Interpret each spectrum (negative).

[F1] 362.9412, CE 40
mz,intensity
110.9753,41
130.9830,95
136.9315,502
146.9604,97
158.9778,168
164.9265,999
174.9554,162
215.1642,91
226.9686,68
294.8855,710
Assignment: Likely inorganic or metal-containing ion. The spectrum may be mixed. Retention 11.9 min.

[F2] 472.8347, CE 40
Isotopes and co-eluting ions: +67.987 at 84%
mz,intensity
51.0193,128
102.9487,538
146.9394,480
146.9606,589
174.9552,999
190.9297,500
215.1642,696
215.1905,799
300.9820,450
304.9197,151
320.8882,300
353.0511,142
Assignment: Likely inorganic or metal-containing ion. Retention 11.9 min.

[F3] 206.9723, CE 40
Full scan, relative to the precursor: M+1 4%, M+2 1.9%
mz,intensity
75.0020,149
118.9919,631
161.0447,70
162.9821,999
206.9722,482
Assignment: Precursor loses CO2 to 162.9821. No formula scored well. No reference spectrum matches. Retention 11.9 min.

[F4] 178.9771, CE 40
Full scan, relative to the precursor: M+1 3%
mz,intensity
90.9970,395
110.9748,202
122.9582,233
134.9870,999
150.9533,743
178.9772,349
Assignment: Likely inorganic or metal-containing ion. Retention 11.9 min.

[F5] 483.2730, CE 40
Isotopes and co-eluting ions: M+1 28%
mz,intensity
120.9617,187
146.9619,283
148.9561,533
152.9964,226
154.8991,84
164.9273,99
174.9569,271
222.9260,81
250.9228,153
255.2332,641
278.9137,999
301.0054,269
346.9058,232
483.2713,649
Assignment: Composition C22H44O9P-; not identified further. Much of the strong signal is not assigned to this ion. Retention 11.9 min.

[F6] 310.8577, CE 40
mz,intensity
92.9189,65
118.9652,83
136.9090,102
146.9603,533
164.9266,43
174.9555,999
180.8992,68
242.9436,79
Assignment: Likely inorganic or metal-containing ion. The spectrum may be mixed. Retention 11.9 min.

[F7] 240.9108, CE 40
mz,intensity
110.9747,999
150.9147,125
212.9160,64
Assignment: Likely inorganic or metal-containing ion. The spectrum may be mixed. Retention 11.9 min.

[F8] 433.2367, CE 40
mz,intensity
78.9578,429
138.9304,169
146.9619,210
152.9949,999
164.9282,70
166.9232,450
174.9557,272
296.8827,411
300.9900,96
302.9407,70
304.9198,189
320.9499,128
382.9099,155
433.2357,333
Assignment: Likely formula C21H39O7P ([M-H]-, ion C21H38O7P-). Much of the strong signal is not assigned to this ion. The spectrum may be mixed. Retention 11.9 min.

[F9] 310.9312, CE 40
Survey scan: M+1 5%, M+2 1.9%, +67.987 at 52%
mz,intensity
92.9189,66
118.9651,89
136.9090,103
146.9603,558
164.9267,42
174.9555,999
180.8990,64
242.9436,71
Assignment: Likely inorganic or metal-containing ion. Retention 11.9 min.

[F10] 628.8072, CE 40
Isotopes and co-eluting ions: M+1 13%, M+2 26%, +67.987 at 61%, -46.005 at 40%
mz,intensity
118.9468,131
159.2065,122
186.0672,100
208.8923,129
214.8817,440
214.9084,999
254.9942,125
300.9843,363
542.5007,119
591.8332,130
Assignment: Likely inorganic or metal-containing ion. Retention 12.0 min.

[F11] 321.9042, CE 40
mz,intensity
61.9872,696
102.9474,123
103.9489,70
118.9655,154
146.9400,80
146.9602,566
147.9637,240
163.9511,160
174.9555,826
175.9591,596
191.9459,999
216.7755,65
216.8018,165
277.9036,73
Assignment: Likely inorganic or metal-containing ion. The spectrum may be mixed. Retention 11.9 min.

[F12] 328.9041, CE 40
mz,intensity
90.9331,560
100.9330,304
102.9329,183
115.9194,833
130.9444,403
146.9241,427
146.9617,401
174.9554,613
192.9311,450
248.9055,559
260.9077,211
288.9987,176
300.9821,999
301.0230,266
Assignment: Likely inorganic or metal-containing ion. The spectrum may be mixed. Retention 11.9 min.

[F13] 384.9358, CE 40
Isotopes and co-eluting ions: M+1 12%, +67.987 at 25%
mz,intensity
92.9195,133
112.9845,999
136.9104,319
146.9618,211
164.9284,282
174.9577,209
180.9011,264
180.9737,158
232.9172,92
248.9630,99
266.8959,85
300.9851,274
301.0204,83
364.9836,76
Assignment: Likely inorganic or metal-containing ion. Retention 12.0 min.

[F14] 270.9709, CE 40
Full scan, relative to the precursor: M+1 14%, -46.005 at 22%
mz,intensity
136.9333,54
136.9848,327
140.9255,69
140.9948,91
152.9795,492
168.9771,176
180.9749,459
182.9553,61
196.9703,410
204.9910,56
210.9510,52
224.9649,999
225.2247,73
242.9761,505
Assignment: Likely inorganic or metal-containing ion. Retention 11.9 min.

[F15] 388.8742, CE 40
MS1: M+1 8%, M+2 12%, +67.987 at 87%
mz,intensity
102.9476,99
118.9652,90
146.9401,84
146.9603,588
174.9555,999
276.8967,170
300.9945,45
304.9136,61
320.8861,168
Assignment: Likely inorganic or metal-containing ion. Retention 11.9 min.

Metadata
Organism or sample type: Triticum aestivum
MS platform: Thermo Q Exactive HF-X Orbitrap
Preparation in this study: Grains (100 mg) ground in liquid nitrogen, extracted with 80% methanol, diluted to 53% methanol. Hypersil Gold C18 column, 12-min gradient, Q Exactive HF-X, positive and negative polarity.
Method: negative polarity, C18
Extract: 80% methanol
Strain: Zhoumai 22
Material: grain
Sample metadata: sample source: wheat grains
Data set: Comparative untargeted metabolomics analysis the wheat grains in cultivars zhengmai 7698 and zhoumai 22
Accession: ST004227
